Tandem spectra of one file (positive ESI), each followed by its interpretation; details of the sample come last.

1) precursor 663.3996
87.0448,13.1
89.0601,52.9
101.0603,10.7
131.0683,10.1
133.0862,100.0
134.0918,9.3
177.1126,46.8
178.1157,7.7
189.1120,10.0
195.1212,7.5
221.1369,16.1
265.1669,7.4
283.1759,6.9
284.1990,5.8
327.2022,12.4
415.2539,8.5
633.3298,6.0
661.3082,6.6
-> Small ions: 133.0862 C6H13O3+, 89.0601 C4H9O2+. Often a marker: 133.0862 (polyethylene glycol unit), 89.0601 (polyethylene glycol unit); isomers are possible. Elutes at 246 s.

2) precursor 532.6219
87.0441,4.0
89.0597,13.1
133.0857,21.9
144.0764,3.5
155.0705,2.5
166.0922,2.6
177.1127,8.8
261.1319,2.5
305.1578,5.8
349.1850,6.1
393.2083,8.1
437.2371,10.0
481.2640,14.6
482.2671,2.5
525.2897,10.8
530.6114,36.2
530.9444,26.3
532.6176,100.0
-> Small ions: 155.0705 C8H11O3+, 144.0764 C5H10N3O2+, 133.0857 C6H13O3+, 89.0597 C4H9O2+, 87.0441 C4H7O2+. Often a marker: 133.0857 (polyethylene glycol unit), 89.0597 (polyethylene glycol unit); isomers are possible. Elutes at 247 s.

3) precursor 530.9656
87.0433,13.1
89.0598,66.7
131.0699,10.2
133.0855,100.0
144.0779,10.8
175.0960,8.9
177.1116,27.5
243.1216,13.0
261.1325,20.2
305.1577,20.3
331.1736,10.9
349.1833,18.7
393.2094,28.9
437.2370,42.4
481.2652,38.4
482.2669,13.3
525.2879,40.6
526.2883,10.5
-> Small ions: 133.0855 C6H13O3+, 131.0699 C6H11O3+, 89.0598 C4H9O2+, 87.0433 C4H7O2+. Often a marker: 133.0855 (polyethylene glycol unit), 89.0598 (polyethylene glycol unit); isomers are possible. Elutes at 247 s.

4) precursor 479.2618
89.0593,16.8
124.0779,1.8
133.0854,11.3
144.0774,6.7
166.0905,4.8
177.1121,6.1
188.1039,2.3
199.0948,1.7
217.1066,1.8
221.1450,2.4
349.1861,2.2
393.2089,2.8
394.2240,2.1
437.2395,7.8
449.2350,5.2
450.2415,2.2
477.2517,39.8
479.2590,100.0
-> Small ions: 133.0854 C6H13O3+, 89.0593 C4H9O2+. Often a marker: 133.0854 (polyethylene glycol unit), 89.0593 (polyethylene glycol unit); isomers are possible. Elutes at 247 s.

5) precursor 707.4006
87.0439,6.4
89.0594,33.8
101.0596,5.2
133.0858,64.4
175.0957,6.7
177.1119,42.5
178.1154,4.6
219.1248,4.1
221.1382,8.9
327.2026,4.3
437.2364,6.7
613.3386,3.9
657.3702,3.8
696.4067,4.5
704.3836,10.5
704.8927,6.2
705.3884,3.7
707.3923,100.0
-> Small ions: 133.0858 C6H13O3+, 101.0596 C5H9O2+, 89.0594 C4H9O2+, 87.0439 C4H7O2+. Often a marker: 133.0858 (polyethylene glycol unit), 89.0594 (polyethylene glycol unit); isomers are possible. Elutes at 248 s.

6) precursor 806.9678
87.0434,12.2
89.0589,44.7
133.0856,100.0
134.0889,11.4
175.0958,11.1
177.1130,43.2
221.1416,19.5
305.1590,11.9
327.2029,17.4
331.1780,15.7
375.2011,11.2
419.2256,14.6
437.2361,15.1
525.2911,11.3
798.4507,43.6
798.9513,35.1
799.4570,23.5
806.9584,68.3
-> Small ions: 133.0856 C6H13O3+, 87.0434 C4H7O2+. Often a marker: 133.0856 (polyethylene glycol unit); isomers are possible. Elutes at 248 s.

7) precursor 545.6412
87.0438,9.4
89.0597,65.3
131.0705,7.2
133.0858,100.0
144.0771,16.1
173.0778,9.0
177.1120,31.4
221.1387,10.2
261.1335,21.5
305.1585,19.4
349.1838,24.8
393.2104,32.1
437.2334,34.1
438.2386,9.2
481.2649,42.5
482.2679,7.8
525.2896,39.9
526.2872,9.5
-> Small ions: 133.0858 C6H13O3+, 131.0705 C6H11O3+, 89.0597 C4H9O2+, 87.0438 C4H7O2+. Often a marker: 133.0858 (polyethylene glycol unit), 89.0597 (polyethylene glycol unit); isomers are possible. Elutes at 248 s.

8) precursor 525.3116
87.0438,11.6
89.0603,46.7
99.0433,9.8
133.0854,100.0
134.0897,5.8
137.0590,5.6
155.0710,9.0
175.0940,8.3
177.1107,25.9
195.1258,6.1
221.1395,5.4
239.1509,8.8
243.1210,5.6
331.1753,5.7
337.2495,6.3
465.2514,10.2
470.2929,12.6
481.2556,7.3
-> Small ions: 133.0854 C6H13O3+, 87.0438 C4H7O2+. Often a marker: 133.0854 (polyethylene glycol unit); isomers are possible. Elutes at 248 s.

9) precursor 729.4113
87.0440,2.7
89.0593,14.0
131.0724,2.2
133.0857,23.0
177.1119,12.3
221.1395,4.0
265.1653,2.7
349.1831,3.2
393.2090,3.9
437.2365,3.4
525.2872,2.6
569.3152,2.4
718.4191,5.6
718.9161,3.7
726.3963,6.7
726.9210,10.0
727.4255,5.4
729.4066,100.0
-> Small ions: 133.0857 C6H13O3+, 89.0593 C4H9O2+, 87.0440 C4H7O2+. Often a marker: 133.0857 (polyethylene glycol unit), 89.0593 (polyethylene glycol unit); isomers are possible. Elutes at 249 s.

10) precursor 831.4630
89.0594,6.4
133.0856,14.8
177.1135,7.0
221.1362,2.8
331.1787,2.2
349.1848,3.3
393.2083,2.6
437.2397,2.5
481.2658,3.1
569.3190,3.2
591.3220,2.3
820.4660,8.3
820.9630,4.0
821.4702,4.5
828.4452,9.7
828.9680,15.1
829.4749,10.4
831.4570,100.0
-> Small ions: 133.0856 C6H13O3+, 89.0594 C4H9O2+. Often a marker: 133.0856 (polyethylene glycol unit), 89.0594 (polyethylene glycol unit); isomers are possible. Elutes at 249 s.

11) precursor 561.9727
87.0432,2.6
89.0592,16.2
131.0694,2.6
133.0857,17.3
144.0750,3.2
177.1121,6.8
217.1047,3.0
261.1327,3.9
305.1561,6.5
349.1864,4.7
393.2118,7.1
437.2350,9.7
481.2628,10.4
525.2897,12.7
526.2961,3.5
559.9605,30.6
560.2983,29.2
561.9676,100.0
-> Small ions: 133.0857 C6H13O3+, 89.0592 C4H9O2+. Often a marker: 133.0857 (polyethylene glycol unit), 89.0592 (polyethylene glycol unit); isomers are possible. Elutes at 250 s.

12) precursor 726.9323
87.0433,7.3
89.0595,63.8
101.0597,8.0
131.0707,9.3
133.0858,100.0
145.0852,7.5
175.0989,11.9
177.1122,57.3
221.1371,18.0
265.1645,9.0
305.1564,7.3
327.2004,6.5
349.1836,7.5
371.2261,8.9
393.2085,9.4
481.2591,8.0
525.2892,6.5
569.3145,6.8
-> Small ions: 133.0858 C6H13O3+, 131.0707 C6H11O3+, 101.0597 C5H9O2+, 89.0595 C4H9O2+, 87.0433 C4H7O2+. Often a marker: 133.0858 (polyethylene glycol unit), 89.0595 (polyethylene glycol unit); isomers are possible. Elutes at 250 s.

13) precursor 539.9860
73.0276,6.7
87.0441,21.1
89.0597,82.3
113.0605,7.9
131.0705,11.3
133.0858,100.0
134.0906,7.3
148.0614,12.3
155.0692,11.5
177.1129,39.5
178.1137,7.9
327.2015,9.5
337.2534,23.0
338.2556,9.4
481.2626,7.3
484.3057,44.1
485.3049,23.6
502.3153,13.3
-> Small ions: 148.0614 C6H6N5+, 133.0858 C6H13O3+, 131.0705 C6H11O3+, 89.0597 C4H9O2+, 87.0441 C4H7O2+. Often a marker: 133.0858 (polyethylene glycol unit), 89.0597 (polyethylene glycol unit); isomers are possible. Elutes at 250 s.

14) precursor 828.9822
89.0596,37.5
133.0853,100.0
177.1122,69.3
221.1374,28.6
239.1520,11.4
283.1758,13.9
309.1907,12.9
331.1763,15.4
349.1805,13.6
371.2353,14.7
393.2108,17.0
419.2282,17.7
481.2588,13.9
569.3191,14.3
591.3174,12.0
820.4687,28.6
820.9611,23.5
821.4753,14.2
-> Small ions: 133.0853 C6H13O3+, 89.0596 C4H9O2+. Often a marker: 133.0853 (polyethylene glycol unit), 89.0596 (polyethylene glycol unit); isomers are possible. Elutes at 250 s.

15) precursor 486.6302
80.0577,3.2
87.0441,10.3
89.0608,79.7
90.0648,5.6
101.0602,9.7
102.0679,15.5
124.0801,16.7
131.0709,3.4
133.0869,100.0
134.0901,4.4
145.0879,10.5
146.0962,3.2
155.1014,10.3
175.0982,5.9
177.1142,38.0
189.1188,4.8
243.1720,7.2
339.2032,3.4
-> Small ions: 101.0602 C5H9O2+, 87.0441 C4H7O2+. Elutes at 251 s.

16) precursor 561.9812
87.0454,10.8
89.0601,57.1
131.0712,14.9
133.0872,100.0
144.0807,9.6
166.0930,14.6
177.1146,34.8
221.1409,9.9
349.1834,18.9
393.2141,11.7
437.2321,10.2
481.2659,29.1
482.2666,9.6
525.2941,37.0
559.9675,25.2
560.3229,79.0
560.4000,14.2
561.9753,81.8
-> Small ions: 144.0807 C10H10N+, 89.0601 C4H9O2+. Often a marker: 89.0601 (polyethylene glycol unit); isomers are possible. Elutes at 252 s.

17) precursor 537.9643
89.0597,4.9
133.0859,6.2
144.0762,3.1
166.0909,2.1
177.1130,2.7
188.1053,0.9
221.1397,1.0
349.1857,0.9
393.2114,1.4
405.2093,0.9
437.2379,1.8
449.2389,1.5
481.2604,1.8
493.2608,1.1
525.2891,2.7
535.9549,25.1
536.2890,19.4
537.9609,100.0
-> Small ions: 144.0762 C5H10N3O2+, 133.0859 C6H13O3+, 89.0597 C4H9O2+. Often a marker: 133.0859 (polyethylene glycol unit), 89.0597 (polyethylene glycol unit); isomers are possible. Elutes at 253 s.

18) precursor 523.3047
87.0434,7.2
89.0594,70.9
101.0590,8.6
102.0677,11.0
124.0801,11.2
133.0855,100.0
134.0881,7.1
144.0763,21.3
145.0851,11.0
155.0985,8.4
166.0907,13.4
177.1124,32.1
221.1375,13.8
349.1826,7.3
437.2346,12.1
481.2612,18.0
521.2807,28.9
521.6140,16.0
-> Small ions: 144.0763 C5H10N3O2+, 133.0855 C6H13O3+, 89.0594 C4H9O2+, 87.0434 C4H7O2+. Often a marker: 133.0855 (polyethylene glycol unit), 89.0594 (polyethylene glycol unit); isomers are possible. Elutes at 254 s.

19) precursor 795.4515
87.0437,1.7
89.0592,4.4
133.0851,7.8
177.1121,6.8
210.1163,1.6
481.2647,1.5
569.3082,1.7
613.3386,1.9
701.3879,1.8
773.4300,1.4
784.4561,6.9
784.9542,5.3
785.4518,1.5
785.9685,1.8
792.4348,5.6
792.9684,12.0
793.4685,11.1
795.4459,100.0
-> Small ions: 89.0592 C4H9O2+, 87.0437 C4H7O2+. Often a marker: 89.0592 (polyethylene glycol unit); isomers are possible. Elutes at 254 s.

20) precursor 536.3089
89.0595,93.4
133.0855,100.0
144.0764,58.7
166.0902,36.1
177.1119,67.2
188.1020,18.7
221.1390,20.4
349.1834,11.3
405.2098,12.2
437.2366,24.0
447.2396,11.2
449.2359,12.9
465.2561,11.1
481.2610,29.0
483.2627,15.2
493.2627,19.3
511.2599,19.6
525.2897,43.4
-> Small ions: 144.0764 C5H10N3O2+, 133.0855 C6H13O3+, 89.0595 C4H9O2+. Often a marker: 133.0855 (polyethylene glycol unit), 89.0595 (polyethylene glycol unit); isomers are possible. Elutes at 254 s.

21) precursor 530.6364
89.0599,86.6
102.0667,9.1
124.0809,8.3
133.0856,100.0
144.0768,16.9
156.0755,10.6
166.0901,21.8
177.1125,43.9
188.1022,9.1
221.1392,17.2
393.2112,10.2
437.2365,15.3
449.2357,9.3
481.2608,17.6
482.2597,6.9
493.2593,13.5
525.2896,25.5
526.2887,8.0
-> Small ions: 144.0768 C5H10N3O2+, 133.0856 C6H13O3+, 89.0599 C4H9O2+. Often a marker: 133.0856 (polyethylene glycol unit), 89.0599 (polyethylene glycol unit); isomers are possible. Elutes at 254 s.

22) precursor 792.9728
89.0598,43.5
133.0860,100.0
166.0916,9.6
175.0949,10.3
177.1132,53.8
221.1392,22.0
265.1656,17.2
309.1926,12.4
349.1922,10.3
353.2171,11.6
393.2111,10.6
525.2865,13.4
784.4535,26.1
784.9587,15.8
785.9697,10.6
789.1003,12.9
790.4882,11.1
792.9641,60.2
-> Small ions: 133.0860 C6H13O3+, 89.0598 C4H9O2+. Often a marker: 133.0860 (polyethylene glycol unit), 89.0598 (polyethylene glycol unit); isomers are possible. Elutes at 254 s.

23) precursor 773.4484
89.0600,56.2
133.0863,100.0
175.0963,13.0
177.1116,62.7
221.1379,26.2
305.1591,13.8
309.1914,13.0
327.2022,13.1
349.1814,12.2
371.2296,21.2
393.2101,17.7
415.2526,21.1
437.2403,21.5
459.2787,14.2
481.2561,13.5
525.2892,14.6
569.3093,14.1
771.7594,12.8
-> Small ions: 133.0863 C6H13O3+, 89.0600 C4H9O2+. Often a marker: 133.0863 (polyethylene glycol unit), 89.0600 (polyethylene glycol unit); isomers are possible. Elutes at 254 s.

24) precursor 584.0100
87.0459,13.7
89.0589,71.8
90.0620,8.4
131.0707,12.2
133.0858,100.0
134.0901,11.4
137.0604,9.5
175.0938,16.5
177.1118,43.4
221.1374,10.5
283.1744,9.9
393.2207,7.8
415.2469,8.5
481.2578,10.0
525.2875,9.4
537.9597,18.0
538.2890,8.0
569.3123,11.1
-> Small ions: 133.0858 C6H13O3+, 131.0707 C6H11O3+. Often a marker: 133.0858 (polyethylene glycol unit); isomers are possible. Elutes at 254 s.

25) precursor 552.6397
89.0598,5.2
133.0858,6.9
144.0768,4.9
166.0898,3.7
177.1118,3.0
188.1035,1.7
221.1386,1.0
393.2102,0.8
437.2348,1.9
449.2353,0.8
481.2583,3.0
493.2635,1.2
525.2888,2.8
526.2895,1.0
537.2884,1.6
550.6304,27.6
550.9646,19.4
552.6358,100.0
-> Small ions: 144.0768 C5H10N3O2+, 133.0858 C6H13O3+, 89.0598 C4H9O2+. Often a marker: 133.0858 (polyethylene glycol unit), 89.0598 (polyethylene glycol unit); isomers are possible. Elutes at 255 s.

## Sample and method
Organism or sample type: Homo sapiens
MS platform: maXis
Study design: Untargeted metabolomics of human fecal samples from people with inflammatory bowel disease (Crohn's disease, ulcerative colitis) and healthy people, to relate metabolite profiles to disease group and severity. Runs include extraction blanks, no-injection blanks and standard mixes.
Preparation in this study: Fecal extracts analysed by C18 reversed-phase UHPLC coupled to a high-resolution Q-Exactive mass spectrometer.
Clinical group: Crohn's disease
Material: feces
Project: IBD Severity Part 2 Human Samples
